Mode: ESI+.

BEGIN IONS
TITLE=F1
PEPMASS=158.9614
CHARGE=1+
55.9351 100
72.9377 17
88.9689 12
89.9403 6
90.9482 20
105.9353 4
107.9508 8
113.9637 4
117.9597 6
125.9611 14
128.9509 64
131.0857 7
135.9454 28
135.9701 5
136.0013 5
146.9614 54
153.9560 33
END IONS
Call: Likely inorganic or metal-containing ion. It comes off at 2.9 min.

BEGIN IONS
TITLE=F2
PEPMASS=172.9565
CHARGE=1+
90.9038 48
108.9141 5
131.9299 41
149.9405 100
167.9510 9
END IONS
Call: Likely inorganic or metal-containing ion. It comes off at 2.8 min.

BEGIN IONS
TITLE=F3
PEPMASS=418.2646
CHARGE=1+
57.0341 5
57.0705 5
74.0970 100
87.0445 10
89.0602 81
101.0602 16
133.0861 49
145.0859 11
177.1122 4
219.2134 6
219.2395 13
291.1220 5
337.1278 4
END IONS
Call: Ion formula C17H40NO10+; adduct and structure open. This scan alone may not settle the call. It comes off at 2.7 min.
Peaks:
m/z 57.0341 C3H5O+
m/z 57.0705 C4H9+
m/z 87.0445 C4H7O2+
m/z 89.0602 C4H9O2+
m/z 101.0602 C5H9O2+
m/z 133.0861 C6H13O3+
m/z 145.0859 C7H13O3+
m/z 177.1122 C8H17O4+

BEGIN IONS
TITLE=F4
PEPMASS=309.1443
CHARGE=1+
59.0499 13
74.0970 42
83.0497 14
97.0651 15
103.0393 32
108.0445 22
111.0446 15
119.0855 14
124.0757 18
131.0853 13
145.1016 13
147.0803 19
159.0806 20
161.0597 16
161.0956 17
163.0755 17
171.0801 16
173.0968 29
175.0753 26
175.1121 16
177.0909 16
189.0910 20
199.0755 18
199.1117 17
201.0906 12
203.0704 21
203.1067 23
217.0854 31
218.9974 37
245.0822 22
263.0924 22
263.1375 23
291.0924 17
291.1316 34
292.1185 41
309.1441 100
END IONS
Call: Tentative composition C15H21N2O5+. It comes off at 2.8 min.
Peaks:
m/z 59.0499 C3H7O+
m/z 74.0970 C4H12N+
m/z 83.0497 C5H7O+
m/z 97.0651 C6H9O+
m/z 103.0393 C4H7O3+
m/z 108.0445 C6H6NO+
m/z 111.0446 C6H7O2+
m/z 119.0855 C9H11+
m/z 124.0757 C7H10NO+
m/z 131.0853 C10H11+
m/z 145.1016 C11H13+
m/z 147.0803 C10H11O+
m/z 159.0806 C11H11O+
m/z 161.0597 C10H9O2+
m/z 161.0956 C11H13O+
m/z 163.0755 C10H11O2+
m/z 171.0801 C12H11O+
m/z 173.0968 C12H13O+
m/z 175.0753 C11H11O2+
m/z 175.1121 C12H15O+
m/z 177.0909 C11H13O2+
m/z 189.0910 C12H13O2+
m/z 199.0755 C13H11O2+
m/z 199.1117 C14H15O+
m/z 201.0906 C13H13O2+
m/z 203.0704 C12H11O3+
m/z 203.1067 C13H15O2+
m/z 217.0854 C13H13O3+ (loss of C2H8N2O2)
m/z 245.0822 C14H13O4+ (loss of CH8N2O)
m/z 263.0924 C14H15O5+ (loss of CH6N2)
m/z 292.1185 C15H18NO5+ (loss of NH3)
m/z 309.1441 C15H21N2O5+ precursor

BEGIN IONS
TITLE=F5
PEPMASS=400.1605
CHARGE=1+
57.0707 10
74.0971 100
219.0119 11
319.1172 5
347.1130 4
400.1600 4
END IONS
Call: Tentative composition C18H26NO9+. It comes off at 2.9 min.
Peaks:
m/z 57.0707 C4H9+
m/z 74.0971 C4H12N+
m/z 347.1130 C18H19O7+ (loss of 2 H2O + NH3)
m/z 400.1600 C18H26NO9+ precursor

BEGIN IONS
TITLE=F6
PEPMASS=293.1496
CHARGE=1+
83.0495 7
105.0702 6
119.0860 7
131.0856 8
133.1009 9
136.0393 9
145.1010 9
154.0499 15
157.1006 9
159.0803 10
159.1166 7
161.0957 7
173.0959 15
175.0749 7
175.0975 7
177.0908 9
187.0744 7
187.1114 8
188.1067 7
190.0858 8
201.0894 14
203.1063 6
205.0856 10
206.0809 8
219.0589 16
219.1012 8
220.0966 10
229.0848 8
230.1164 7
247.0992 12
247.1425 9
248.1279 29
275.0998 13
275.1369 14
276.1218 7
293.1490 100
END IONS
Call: Tentative composition C15H21N2O4+. This scan alone may not settle the call. It comes off at 2.9 min.
Peaks:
m/z 83.0495 C5H7O+
m/z 105.0702 C8H9+
m/z 119.0860 C9H11+
m/z 131.0856 C10H11+
m/z 133.1009 C10H13+
m/z 136.0393 C7H6NO2+
m/z 145.1010 C11H13+
m/z 154.0499 C7H8NO3+
m/z 157.1006 C12H13+
m/z 159.0803 C11H11O+
m/z 159.1166 C12H15+
m/z 161.0957 C11H13O+
m/z 173.0959 C12H13O+
m/z 175.0749 C11H11O2+
m/z 175.0975 C8H15O4+
m/z 177.0908 C11H13O2+
m/z 187.1114 C13H15O+
m/z 188.1067 C12H14NO+
m/z 190.0858 C11H12NO2+
m/z 203.1063 C13H15O2+ (loss of C2H6N2O2)
m/z 205.0856 C12H13O3+ (loss of C3H8N2O)
m/z 206.0809 C11H12NO3+ (loss of C4H9NO)
m/z 219.1012 C13H15O3+ (loss of C2H6N2O)
m/z 220.0966 C12H14NO3+ (loss of C3H7NO)
m/z 248.1279 C14H18NO3+ (loss of CH3NO)
m/z 293.1490 C15H21N2O4+ precursor
Ranked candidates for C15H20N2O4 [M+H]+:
Bripiodionen, CC(C)C1OC(=C2C(=O)C(CC(N)=O)N=C2O)C=CC1C, p=13%
other, p=87%

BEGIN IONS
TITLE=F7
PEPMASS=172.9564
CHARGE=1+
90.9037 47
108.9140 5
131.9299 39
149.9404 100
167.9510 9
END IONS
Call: Likely inorganic or metal-containing ion. It comes off at 3.0 min.

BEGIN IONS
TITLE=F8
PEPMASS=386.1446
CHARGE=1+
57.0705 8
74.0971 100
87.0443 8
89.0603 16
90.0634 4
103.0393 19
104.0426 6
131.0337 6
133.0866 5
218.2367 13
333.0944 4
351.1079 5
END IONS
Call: Tentative composition C17H24NO9+. This scan alone may not settle the call. It comes off at 2.9 min.
Peaks:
m/z 57.0705 C4H9+
m/z 87.0443 C4H7O2+
m/z 89.0603 C4H9O2+
m/z 103.0393 C4H7O3+
m/z 131.0337 C5H7O4+
m/z 133.0866 C6H13O3+
m/z 351.1079 C17H19O8+ (loss of H2O + NH3)

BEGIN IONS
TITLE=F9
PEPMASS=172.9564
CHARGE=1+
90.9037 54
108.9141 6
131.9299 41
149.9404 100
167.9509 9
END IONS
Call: Likely inorganic or metal-containing ion. It comes off at 2.9 min.

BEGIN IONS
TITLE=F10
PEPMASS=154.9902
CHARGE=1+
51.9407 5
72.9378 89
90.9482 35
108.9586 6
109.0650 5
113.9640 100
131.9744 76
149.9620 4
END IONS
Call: Likely inorganic or metal-containing ion. It comes off at 3.0 min.

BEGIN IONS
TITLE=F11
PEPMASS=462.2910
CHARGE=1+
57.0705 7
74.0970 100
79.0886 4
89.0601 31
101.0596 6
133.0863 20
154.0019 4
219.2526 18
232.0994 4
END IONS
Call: Ion formula C19H44NO11+; adduct and structure open. This scan alone may not settle the call. It comes off at 3.0 min.
Peaks:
m/z 57.0705 C4H9+
m/z 89.0601 C4H9O2+
m/z 101.0596 C5H9O2+
m/z 133.0863 C6H13O3+

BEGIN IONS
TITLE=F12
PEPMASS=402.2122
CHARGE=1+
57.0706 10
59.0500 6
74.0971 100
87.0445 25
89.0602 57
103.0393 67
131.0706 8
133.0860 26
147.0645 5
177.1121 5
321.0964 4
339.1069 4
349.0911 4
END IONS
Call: Tentative composition C19H32NO8+. It comes off at 2.9 min.
Peaks:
m/z 57.0706 C4H9+
m/z 59.0500 C3H7O+
m/z 74.0971 C4H12N+
m/z 87.0445 C4H7O2+
m/z 89.0602 C4H9O2+
m/z 103.0393 C4H7O3+
m/z 131.0706 C6H11O3+
m/z 133.0860 C6H13O3+
m/z 177.1121 C8H17O4+

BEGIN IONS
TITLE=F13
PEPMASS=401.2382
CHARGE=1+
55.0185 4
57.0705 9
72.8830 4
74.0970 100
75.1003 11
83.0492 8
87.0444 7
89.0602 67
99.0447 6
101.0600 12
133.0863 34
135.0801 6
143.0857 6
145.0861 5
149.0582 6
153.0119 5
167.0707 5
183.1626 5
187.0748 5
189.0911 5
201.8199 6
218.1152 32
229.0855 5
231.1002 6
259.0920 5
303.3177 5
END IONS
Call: C17H37O10+; most likely C17H36O10 as [M+H]+. No structure assigned. This scan alone may not settle the call. It comes off at 2.7 min.
Peaks:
m/z 55.0185 C3H3O+
m/z 57.0705 C4H9+
m/z 83.0492 C5H7O+
m/z 87.0444 C4H7O2+
m/z 89.0602 C4H9O2+
m/z 99.0447 C5H7O2+
m/z 101.0600 C5H9O2+
m/z 133.0863 C6H13O3+
m/z 135.0801 C9H11O+
m/z 143.0857 C11H11+
m/z 145.0861 C7H13O3+
m/z 167.0707 C9H11O3+
m/z 187.0748 C12H11O2+
m/z 189.0911 C12H13O2+
Ranked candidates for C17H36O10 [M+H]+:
OCCOCCOCCOCCOCC(O)COCCOCCOCCO (in silico), p=7%
OCCOCCOCCOCCOCC(CO)OCCOCCOCCO (in silico), p=3%
other, p=90%

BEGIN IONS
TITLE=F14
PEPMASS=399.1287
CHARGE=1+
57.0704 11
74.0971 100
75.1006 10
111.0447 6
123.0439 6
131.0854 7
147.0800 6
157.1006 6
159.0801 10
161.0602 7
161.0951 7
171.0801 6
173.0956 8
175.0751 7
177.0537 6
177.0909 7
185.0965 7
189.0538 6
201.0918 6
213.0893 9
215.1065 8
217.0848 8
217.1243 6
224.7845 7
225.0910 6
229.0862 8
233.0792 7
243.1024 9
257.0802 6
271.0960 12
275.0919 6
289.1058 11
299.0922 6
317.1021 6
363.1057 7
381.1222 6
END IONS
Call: C18H23O10+; most likely C18H22O10 as [M+H]+. No structure assigned. Much of the strong signal is not assigned to this ion. It comes off at 2.9 min.

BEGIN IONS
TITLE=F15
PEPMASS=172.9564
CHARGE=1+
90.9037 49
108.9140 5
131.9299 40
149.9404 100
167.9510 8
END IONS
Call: Likely inorganic or metal-containing ion. It comes off at 2.7 min.

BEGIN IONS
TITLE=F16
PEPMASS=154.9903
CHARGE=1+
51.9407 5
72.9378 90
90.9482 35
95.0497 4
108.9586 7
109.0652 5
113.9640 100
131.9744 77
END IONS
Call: Likely inorganic or metal-containing ion. It comes off at 2.8 min.

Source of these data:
Source given for the study: environmental samples
Instrument: Q Exactive
Material: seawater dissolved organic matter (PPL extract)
Setting: shipboard incubation experiment
Method: LC-MS/MS positive mode, Q Exactive
Title: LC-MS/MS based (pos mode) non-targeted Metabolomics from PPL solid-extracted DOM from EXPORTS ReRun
